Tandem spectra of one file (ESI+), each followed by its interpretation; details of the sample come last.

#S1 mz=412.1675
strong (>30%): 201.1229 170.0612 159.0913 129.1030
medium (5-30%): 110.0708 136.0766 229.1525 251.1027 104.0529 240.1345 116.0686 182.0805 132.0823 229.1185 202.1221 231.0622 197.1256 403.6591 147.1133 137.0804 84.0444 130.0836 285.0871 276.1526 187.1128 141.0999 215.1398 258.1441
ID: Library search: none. Formula: undetermined. Fragments with one fitting formula: 159.0913 C10H11N2+, 110.0708 C5H8N3+, 84.0444 C4H6NO+. Often a marker: 159.0913 (tryptophan immonium), 110.0708 (histidine immonium); isomers are possible. Observed at 184 s.

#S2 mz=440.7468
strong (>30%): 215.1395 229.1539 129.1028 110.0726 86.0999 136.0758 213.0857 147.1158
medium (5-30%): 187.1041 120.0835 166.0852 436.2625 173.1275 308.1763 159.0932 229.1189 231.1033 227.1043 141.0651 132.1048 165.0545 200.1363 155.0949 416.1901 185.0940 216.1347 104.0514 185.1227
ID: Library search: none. Formula: undetermined. Fragments with one fitting formula: 147.1158 C11H15+, 141.0651 C6H9N2O2+, 136.0758 C8H10NO+, 129.1028 C6H13N2O+. Often a marker: 136.0758 (tyrosine immonium); isomers are possible. Observed at 181 s.

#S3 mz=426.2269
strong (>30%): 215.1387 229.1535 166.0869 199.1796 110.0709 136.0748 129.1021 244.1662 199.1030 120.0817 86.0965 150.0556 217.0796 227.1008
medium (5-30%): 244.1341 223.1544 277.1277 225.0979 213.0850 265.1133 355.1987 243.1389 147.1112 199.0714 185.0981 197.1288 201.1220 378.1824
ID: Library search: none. Formula: undetermined. Fragments with one fitting formula: 129.1021 C6H13N2O+, 86.0965 C5H12N+. Often a marker: 86.0965 (leucine or isoleucine immonium); isomers are possible. Observed at 180 s.

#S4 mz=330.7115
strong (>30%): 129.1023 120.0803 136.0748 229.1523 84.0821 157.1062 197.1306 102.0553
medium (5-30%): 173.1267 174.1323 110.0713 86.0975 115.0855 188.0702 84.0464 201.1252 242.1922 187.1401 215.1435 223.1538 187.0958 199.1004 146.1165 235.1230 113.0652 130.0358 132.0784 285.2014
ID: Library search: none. Formula: undetermined. Fragments with one fitting formula: 129.1023 C6H13N2O+, 120.0803 C8H10N+, 115.0855 C5H11N2O+, 102.0553 C4H8NO2+. Often a marker: 120.0803 (phenylalanine immonium); isomers are possible. Observed at 184 s.

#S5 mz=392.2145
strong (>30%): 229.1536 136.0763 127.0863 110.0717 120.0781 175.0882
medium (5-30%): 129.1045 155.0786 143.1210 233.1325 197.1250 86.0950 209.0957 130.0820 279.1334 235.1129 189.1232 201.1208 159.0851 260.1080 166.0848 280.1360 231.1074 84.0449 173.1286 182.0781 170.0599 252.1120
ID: Tentative composition C20H30N3O5+. This scan alone may not settle the call. Observed at 185 s.
Peak assignments: 84.0449 C4H6NO+; 110.0717 C5H8N3+; 127.0863 C6H11N2O+; 136.0763 C8H10NO+; 170.0599 C11H8NO+; 173.1286 C8H17N2O2+; 189.1232 C8H17N2O3+; 209.0957 C15H13O+; 229.1536 C11H21N2O3+; 233.1325 C18H17+; 279.1334 C14H19N2O4+
Structure candidates for C20H29N3O5 [M+H]+, most likely first: Tyr-Pro-Ile, CCC(C)C(NC(=O)C1CCCN1C(=O)C(N)Cc1ccc(O)cc1)C(=O)O: 0.16; Tyr-Leu-Pro, CC(C)CC(NC(=O)C(N)Cc1ccc(O)cc1)C(=O)N1CCCC1C(=O)O: 0.06; Tyr-Pro-Leu, CC(C)CC(NC(=O)C1CCCN1C(=O)C(N)Cc1ccc(O)cc1)C(=O)O: 0.05; Leu-Tyr-Pro, CC(C)CC(N)C(=O)NC(Cc1ccc(O)cc1)C(=O)N1CCCC1C(=O)O: 0.04; Tyr-Ile-Pro, CCC(C)C(NC(=O)C(N)Cc1ccc(O)cc1)C(=O)N1CCCC1C(=O)O: 0.03; not listed: 0.66

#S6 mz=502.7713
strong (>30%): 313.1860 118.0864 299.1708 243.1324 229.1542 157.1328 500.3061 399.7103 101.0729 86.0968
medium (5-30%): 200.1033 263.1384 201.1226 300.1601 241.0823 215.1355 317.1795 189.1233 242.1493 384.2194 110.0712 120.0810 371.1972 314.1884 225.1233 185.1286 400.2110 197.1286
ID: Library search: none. Formula: undetermined. Fragments with one fitting formula: 120.0810 C8H10N+, 118.0864 C5H12NO2+, 86.0968 C5H12N+. Often a marker: 120.0810 (phenylalanine immonium), 86.0968 (leucine or isoleucine immonium); isomers are possible. Observed at 184 s.

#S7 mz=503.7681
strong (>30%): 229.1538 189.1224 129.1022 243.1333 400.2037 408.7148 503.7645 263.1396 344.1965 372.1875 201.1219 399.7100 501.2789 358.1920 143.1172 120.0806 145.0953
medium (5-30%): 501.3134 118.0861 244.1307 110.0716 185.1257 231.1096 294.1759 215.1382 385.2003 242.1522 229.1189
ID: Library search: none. Formula: undetermined. Fragments with one fitting formula: 129.1022 C6H13N2O+, 120.0806 C8H10N+, 118.0861 C5H12NO2+. Often a marker: 120.0806 (phenylalanine immonium); isomers are possible. Observed at 182 s.

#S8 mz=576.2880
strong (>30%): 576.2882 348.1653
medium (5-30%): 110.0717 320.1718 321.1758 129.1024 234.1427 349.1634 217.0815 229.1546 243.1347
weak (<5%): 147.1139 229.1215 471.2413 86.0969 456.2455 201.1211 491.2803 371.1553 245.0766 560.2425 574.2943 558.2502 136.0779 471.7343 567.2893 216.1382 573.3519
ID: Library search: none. Formula: undetermined. Fragments with one fitting formula: 129.1024 C6H13N2O+, 86.0969 C5H12N+. Observed at 180 s.

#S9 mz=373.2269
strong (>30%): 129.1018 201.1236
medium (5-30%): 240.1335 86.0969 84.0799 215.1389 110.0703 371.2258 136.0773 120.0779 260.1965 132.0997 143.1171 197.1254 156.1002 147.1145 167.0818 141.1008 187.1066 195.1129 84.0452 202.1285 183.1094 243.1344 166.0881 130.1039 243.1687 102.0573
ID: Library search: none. Formula: undetermined. Fragments with one fitting formula: 110.0703 C5H8N3+, 86.0969 C5H12N+, 84.0799 C5H10N+. Often a marker: 110.0703 (histidine immonium), 86.0969 (leucine or isoleucine immonium), 84.0799 (lysine or pipecolate immonium); isomers are possible. Observed at 181 s.

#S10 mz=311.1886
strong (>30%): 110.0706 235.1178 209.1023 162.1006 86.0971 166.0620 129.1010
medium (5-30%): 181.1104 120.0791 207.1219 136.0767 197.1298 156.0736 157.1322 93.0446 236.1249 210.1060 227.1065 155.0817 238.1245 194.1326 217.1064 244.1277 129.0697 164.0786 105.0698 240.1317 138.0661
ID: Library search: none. Formula: undetermined. Fragments with one fitting formula: 110.0706 C5H8N3+, 105.0698 C8H9+, 93.0446 C5H5N2+, 86.0971 C5H12N+. Often a marker: 110.0706 (histidine immonium), 86.0971 (leucine or isoleucine immonium); isomers are possible. Observed at 185 s.

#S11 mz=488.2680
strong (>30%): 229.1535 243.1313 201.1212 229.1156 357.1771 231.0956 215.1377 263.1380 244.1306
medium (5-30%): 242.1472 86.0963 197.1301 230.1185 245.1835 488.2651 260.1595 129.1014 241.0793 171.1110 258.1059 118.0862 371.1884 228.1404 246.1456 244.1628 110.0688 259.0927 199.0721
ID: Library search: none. Formula: undetermined. Fragments with one fitting formula: 118.0862 C5H12NO2+, 86.0963 C5H12N+. Often a marker: 86.0963 (leucine or isoleucine immonium); isomers are possible. Observed at 184 s.

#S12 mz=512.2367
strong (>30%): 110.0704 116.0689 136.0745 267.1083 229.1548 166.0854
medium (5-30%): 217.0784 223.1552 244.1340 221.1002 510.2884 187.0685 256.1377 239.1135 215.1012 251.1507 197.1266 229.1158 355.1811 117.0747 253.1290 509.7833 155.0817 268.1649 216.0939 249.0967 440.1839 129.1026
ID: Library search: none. Formula: undetermined. Fragments with one fitting formula: 129.1026 C6H13N2O+, 110.0704 C5H8N3+. Often a marker: 110.0704 (histidine immonium); isomers are possible. Observed at 178 s.

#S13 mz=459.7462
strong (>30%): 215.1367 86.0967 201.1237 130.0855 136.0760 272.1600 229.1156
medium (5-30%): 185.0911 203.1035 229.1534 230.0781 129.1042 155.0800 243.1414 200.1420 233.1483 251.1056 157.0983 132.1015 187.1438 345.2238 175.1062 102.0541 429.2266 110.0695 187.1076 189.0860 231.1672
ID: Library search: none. Formula: undetermined. Fragments with one fitting formula: 136.0760 C8H10NO+, 102.0541 C4H8NO2+, 86.0967 C5H12N+. Often a marker: 136.0760 (tyrosine immonium), 86.0967 (leucine or isoleucine immonium); isomers are possible. Observed at 186 s.

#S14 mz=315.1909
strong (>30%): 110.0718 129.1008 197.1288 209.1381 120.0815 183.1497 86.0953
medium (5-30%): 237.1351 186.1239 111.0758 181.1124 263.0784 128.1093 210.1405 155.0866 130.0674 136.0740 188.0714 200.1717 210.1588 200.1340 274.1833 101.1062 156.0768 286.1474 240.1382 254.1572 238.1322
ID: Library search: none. Formula: undetermined. Mass differences fit C5H8O4 to 183.1497. Fragments with one fitting formula: 101.1062 C5H13N2+, 86.0953 C5H12N+. Often a marker: 86.0953 (leucine or isoleucine immonium); isomers are possible. Observed at 185 s.

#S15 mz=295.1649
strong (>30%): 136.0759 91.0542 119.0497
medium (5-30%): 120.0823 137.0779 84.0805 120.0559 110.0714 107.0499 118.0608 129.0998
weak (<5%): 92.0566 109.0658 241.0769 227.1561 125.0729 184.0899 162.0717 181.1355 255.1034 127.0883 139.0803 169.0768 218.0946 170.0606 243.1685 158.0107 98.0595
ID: Likely H-Tyr-Ile-OH, CCC(C)C(NC(=O)C(N)Cc1ccc(O)cc1)C(=O)O or a close isomer (C15H22N2O4, [M+H]+). Class: Carboxylic acids and derivatives. Observed at 185 s.
Peak assignments: 84.0805 C5H10N+; 91.0542 C7H7+; 119.0497 C8H7O+; 136.0759 C8H10NO+
Structure candidates for C15H22N2O4 [M+H]+, most likely first: H-Tyr-Ile-OH, CCC(C)C(NC(=O)C(N)Cc1ccc(O)cc1)C(=O)O: 0.34; H-Tyr-Leu-OH, CC(C)CC(NC(=O)C(N)Cc1ccc(O)cc1)C(=O)O: 0.19; H-Leu-Tyr-OH, CC(C)CC(N)C(=O)NC(Cc1ccc(O)cc1)C(=O)O: 0.04; not listed: 0.43

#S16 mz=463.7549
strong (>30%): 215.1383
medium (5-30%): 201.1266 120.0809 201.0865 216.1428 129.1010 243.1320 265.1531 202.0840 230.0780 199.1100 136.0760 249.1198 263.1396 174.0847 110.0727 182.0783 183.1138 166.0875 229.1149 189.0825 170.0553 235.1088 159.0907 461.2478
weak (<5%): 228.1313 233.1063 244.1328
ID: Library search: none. Formula: undetermined. Fragments with one fitting formula: 159.0907 C10H11N2+, 136.0760 C8H10NO+, 120.0809 C8H10N+. Observed at 180 s.

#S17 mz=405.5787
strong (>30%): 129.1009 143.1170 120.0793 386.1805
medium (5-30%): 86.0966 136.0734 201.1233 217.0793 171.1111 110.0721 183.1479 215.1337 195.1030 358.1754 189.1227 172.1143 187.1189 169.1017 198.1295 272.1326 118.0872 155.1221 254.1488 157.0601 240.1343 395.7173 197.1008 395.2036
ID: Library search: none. Formula: undetermined. Fragments with one fitting formula: 169.1017 C13H13+, 157.0601 C6H9N2O3+, 86.0966 C5H12N+. Often a marker: 86.0966 (leucine or isoleucine immonium); isomers are possible. Observed at 180 s.

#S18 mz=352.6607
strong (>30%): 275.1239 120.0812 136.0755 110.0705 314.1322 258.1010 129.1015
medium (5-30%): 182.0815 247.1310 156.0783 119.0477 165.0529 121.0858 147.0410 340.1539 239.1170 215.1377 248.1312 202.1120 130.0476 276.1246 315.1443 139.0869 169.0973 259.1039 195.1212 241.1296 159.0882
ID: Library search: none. Formula: undetermined. Fragments with one fitting formula: 139.0869 C7H11N2O+, 136.0755 C8H10NO+, 120.0812 C8H10N+, 110.0705 C5H8N3+. Often a marker: 136.0755 (tyrosine immonium), 120.0812 (phenylalanine immonium), 110.0705 (histidine immonium); isomers are possible. Observed at 181 s.

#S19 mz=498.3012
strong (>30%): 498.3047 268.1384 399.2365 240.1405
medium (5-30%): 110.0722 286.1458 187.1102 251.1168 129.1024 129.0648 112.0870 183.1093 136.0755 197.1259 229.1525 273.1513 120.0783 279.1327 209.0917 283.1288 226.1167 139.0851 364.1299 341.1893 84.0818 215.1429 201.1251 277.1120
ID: C22H40N7O6+; most likely C22H39N7O6 as [M+H]+. No structure assigned. This scan alone may not settle the call. Observed at 179 s.
Peak assignments: 112.0870 C5H10N3+; 129.0648 C5H9N2O2+; 129.1024 C6H13N2O+; 136.0755 C8H10NO+; 139.0851 C5H9N5+•; 183.1093 C4H15N4O4+; 197.1259 C8H15N5O+•; 201.1251 C12H15N3+•; 209.0917 C10H13N2O3+; 215.1429 C15H19O+; 251.1168 C16H15N2O+; 268.1384 C11H18N5O3+; 273.1513 C6H21N6O6+; 279.1327 C14H19N2O4+; 283.1288 C13H19N2O5+; 498.3047 precursor
Structure candidates for C22H39N7O6 [M+H]+, most likely first: CC(C)CC(NC(=O)C(CCCNC(=N)N)NC(=O)C1CCC(=O)N1)C(=O)NC(C(=O)O)C(C)C (in silico): 0.11; CCC(C)C(NC(=O)C(CCCNC(=N)N)NC(=O)C1CCC(=O)N1)C(=O)NC(C(=O)O)C(C)C (in silico): 0.04; not listed: 0.85

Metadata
Source: Homo sapiens
Mass spectrometer: maXis
Study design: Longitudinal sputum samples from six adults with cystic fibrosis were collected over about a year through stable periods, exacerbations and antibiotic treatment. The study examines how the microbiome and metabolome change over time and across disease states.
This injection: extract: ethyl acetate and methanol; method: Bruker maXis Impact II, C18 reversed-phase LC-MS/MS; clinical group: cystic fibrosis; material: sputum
Project: Longitudinal CF Sputum Samples
